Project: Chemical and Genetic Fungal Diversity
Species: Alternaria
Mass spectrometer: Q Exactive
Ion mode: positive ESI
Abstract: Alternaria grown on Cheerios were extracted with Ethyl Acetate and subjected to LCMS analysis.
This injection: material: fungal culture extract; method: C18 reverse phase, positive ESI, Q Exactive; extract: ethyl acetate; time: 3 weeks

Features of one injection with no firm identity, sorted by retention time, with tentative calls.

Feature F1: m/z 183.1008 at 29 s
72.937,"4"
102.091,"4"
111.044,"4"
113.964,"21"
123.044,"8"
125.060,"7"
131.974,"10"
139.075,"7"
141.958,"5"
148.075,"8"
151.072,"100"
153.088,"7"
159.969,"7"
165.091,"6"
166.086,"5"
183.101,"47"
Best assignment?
The ion is C10H15O3+. A better scan would help confirm this. Much of the strong signal is not assigned to this ion.

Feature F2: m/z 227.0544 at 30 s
70.065,"7"
74.060,"11"
81.033,"9" [C5H5O+]
84.044,"5"
92.049,"12"
151.073,"6"
163.039,"6" [C9H7O3+]
167.070,"5"
181.049,"42" [C9H9O4+]
181.097,"4"
191.034,"12" [C10H7O4+]
209.044,"100" [C10H9O5+]
209.092,"7"
209.117,"5"
210.022,"4"
210.047,"6"
227.054,"61" [precursor]
Which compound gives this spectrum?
Likely formula C10H10O6 ([M+H]+, ion C10H11O6+). Confidence 0.76.

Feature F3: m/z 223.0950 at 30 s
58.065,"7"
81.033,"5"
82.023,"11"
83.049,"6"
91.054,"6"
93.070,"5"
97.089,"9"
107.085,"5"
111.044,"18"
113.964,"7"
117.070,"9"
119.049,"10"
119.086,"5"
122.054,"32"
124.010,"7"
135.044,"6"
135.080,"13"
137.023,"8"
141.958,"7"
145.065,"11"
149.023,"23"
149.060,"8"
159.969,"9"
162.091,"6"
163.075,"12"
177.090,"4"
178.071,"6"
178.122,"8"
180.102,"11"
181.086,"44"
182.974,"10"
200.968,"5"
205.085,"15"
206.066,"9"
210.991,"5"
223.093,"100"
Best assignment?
Mass differences fit H2O to 205.085, C2H2O to 181.086, C2H4O2 to 163.075, C5H8O4 to 91.054. Low-mass fragments fit 135.080 C9H11O+, 119.086 C9H11+, 117.070 C9H9+, 111.044 C6H7O2+, 107.085 C8H11+, 93.070 C7H9+, 91.054 C7H7+, 83.049 C5H7O+, 81.033 C5H5O+, 58.065 C3H8N+.

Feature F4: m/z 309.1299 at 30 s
81.034,"1" [C5H5O+]
81.070,"1" [C6H9+]
85.028,"2" [C4H5O2+]
136.062,"35" [C5H6N5+]
138.055,"5" [C7H8NO2+]
139.039,"2" [C7H7O3+]
176.043,"2"
210.991,"1"
242.009,"2"
309.130,"100" [precursor]
Best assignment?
Likely formula C12H16N6O4 ([M+H]+, ion C12H17N6O4+). Confidence 0.77.
Ranked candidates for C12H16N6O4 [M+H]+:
NECA, CCNC(=O)C1OC(n2cnc3c(N)ncnc32)C(O)C1O, p=27%
CC(=N)OCC1OC(n2cnc3c(N)ncnc32)C(O)C1O (in silico), p=3%
other, p=70%

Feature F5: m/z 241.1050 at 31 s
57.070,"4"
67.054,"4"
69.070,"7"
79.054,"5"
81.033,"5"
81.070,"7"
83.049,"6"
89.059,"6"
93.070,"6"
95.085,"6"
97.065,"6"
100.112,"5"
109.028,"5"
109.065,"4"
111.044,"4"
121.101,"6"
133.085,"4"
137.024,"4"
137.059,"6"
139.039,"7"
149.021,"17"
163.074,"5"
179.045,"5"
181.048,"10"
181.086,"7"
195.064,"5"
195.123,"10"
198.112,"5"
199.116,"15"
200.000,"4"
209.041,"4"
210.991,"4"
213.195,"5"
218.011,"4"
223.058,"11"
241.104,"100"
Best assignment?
Mass differences fit C2H6O to 195.064. Low-mass fragments fit 133.085 C6H13O3+, 109.065 C7H9O+, 97.065 C6H9O+, 95.085 C7H11+, 89.059 C4H9O2+, 83.049 C5H7O+, 81.070 C6H9+, 79.054 C6H7+, 69.070 C5H9+, 67.054 C5H7+, 57.070 C4H9+.

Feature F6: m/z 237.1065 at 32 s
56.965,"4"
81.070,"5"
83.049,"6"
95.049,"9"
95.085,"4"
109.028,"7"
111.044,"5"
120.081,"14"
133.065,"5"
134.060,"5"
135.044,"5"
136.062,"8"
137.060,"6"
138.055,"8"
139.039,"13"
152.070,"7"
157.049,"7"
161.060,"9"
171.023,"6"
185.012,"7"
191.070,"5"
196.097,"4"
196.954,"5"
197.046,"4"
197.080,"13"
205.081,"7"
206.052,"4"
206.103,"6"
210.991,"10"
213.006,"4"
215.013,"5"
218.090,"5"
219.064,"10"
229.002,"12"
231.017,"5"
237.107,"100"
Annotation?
Mass differences fit CH4O to 205.081. Low-mass fragments fit 120.081 C8H10N+, 95.085 C7H11+, 95.049 C6H7O+, 83.049 C5H7O+, 81.070 C6H9+.

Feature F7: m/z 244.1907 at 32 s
57.070,"5" [C4H9+]
67.054,"3" [C5H7+]
70.065,"3" [C4H8N+]
81.070,"4" [C6H9+]
85.065,"8" [C5H9O+]
87.044,"18" [C4H7O2+]
92.049,"3" [C6H6N+]
100.076,"2" [C5H10NO+]
102.091,"8" [C5H12NO+]
104.070,"19" [C4H10NO2+]
109.028,"2" [C6H5O2+]
123.117,"8" [C9H15+]
127.050,"5"
143.094,"5"
144.102,"53" [C7H14NO2+]
151.073,"29"
165.088,"7"
188.128,"3" [C9H18NO3+]
193.138,"8"
195.099,"5"
208.097,"2"
212.071,"3"
213.109,"3"
217.009,"2"
244.190,"100" [precursor]
Identity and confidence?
Likely formula C13H25NO3 ([M+H]+, ion C13H26NO3+). Confidence 0.85.
Ranked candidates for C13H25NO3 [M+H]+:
CC(=O)OCCN1C(C)(C)CC(O)CC1(C)C (in silico), p=9%
CC1(C)CC(O)CC(C)(C)N1CCCC(=O)O, p=3%
other, p=88%

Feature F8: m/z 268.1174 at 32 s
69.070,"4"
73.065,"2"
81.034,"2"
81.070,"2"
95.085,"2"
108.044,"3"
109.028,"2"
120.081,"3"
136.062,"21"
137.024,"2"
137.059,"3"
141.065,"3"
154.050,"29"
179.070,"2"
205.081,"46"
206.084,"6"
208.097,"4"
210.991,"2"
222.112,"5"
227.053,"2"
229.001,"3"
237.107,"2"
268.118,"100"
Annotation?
The ion is C13H18NO5+. This ion alone may not settle the call.

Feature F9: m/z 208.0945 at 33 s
56.965,"21"
69.070,"12" [C5H9+]
79.054,"16" [C6H7+]
81.070,"22" [C6H9+]
84.960,"42"
93.070,"16" [C7H9+]
97.065,"13" [C6H9O+]
101.060,"13" [C5H9O2+]
102.970,"12"
107.010,"39" [C4H4NaO2+]
108.044,"20" [C6H6NO+]
109.028,"14" [C6H5O2+]
115.004,"14"
120.081,"45" [C8H10N+]
124.010,"24"
124.073,"76" [C5H11NNaO+]
125.060,"15" [C7H9O2+]
135.044,"24" [C8H7O2+]
143.070,"27" [C7H11O3+]
143.997,"31"
144.958,"17"
149.023,"27"
149.059,"16" [C9H9O2+]
149.096,"13"
151.039,"20"
162.091,"17"
166.086,"15" [C9H12NO2+]
167.001,"12"
167.070,"20" [C9H11O3+]
167.974,"20"
180.101,"16"
181.050,"19"
185.012,"36"
190.085,"15"
191.070,"17"
208.095,"100" [precursor]
What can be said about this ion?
Likely formula C9H15NO3 ([M+Na]+, ion C9H15NNaO3+). This ion alone may not settle the call. Confidence 0.71.

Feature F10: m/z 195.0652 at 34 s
55.018,"4" [C3H3O+]
57.034,"4" [C3H5O+]
79.054,"7" [C6H7+]
81.033,"4" [C5H5O+]
81.070,"36" [C6H9+]
83.013,"4" [C4H3O2+]
95.049,"12" [C6H7O+]
95.085,"6" [C7H11+]
97.028,"18" [C5H5O2+]
100.039,"4"
105.070,"9" [C8H9+]
109.065,"41" [C7H9O+]
111.080,"7" [C7H11O+]
115.039,"6" [C5H7O3+]
123.044,"11" [C7H7O2+]
123.080,"5" [C8H11O+]
125.023,"28" [C6H5O3+]
125.060,"16" [C7H9O2+]
133.065,"13" [C9H9O+]
135.044,"8" [C8H7O2+]
135.080,"5"
137.060,"100" [C8H9O2+]
138.063,"4"
139.039,"18" [C7H7O3+]
139.075,"13" [C8H11O2+]
142.050,"22"
151.075,"14" [C9H11O2+]
153.091,"48"
156.102,"5"
161.059,"6"
171.101,"4"
178.086,"4"
179.070,"8"
180.102,"14"
181.086,"25"
Best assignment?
Likely formula C10H10O4 ([M+H]+, ion C10H11O4+). Confidence 0.78.

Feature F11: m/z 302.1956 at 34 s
58.065,"3" [C3H8N+]
62.060,"5" [C2H8NO+]
81.070,"6" [C6H9+]
85.065,"3" [C5H9O+]
102.091,"65" [C5H12NO+]
123.117,"19" [C9H15+]
128.107,"3" [C7H14NO+]
145.049,"7" [C6H9O4+]
162.076,"12" [C6H12NO4+]
202.107,"38" [C9H16NO4+]
261.075,"6"
302.196,"100" [precursor]
Annotation?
Tentatively CC1(C)CC(OC(=O)CCC(=O)O)CC(C)(C)N1CCO or a related isomer (C15H27NO5, [M+H]+). Confidence 0.50.
Ranked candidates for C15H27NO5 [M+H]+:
CC1(C)CC(O)CC(C)(C)N1CCOC(=O)CCC(=O)O, p=30%
CC1(C)CC(OC(=O)CCC(=O)O)CC(C)(C)N1CCO, p=30%
other, p=40%

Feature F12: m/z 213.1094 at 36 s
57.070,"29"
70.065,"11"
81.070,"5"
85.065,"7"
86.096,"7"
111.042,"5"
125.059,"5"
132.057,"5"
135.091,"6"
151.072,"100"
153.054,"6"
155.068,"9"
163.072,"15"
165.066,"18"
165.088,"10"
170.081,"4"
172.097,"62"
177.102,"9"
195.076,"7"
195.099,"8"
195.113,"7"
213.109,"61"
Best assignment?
Low-mass fragments fit 172.097 C8H14NO3+, 153.054 C8H9O3+, 135.091 C8H11N2+, 85.065 C5H9O+, 70.065 C4H8N+, 57.070 C4H9+.

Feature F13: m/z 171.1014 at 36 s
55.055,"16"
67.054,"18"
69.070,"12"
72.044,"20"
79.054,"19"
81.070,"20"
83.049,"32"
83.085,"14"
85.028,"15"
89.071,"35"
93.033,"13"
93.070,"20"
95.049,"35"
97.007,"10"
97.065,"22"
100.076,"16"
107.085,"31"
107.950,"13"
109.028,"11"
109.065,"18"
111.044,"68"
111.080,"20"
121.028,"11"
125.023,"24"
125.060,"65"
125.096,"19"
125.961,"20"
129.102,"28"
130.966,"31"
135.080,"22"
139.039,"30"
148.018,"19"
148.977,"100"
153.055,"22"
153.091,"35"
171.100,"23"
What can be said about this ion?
Mass differences fit H2O to 153.091, 2 H2O to 135.080, C2H6O to 125.060, CH2O2 + H2O to 107.085. Low-mass fragments fit 153.091 C9H13O2+, 129.102 C6H13N2O+, 125.096 C8H13O+, 125.060 C7H9O2+, 111.080 C7H11O+, 111.044 C6H7O2+, 109.065 C7H9O+, 107.085 C8H11+, 100.076 C5H10NO+, 97.065 C6H9O+, 95.049 C6H7O+, 93.070 C7H9+, 85.028 C4H5O2+, 83.085 C6H11+, 83.049 C5H7O+, 81.070 C6H9+, 79.054 C6H7+, 69.070 C5H9+, 67.054 C5H7+, 55.055 C4H7+.

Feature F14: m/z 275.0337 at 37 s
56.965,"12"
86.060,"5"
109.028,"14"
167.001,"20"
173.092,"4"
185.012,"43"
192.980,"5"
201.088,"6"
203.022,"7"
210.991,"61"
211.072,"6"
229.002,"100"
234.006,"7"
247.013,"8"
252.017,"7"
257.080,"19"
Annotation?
Tentative composition C11H13Cl2N2O2+. A better scan would help confirm this. Much of the strong signal is not assigned to this ion.

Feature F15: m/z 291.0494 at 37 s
81.033,"15" [C5H5O+]
109.028,"100" [C6H5O2+]
136.062,"6"
137.023,"25" [C7H5O3+]
139.039,"7" [C7H7O3+]
155.034,"5" [C7H7O4+]
177.995,"4"
291.050,"5" [precursor]
Best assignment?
Likely formula C14H10O7 ([M+H]+, ion C14H11O7+). Confidence 0.72.

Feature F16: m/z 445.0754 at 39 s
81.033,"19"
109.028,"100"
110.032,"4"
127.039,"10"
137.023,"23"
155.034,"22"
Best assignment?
Low-mass fragments fit 155.034 C7H7O4+, 127.039 C6H7O3+, 109.028 C6H5O2+, 81.033 C5H5O+.
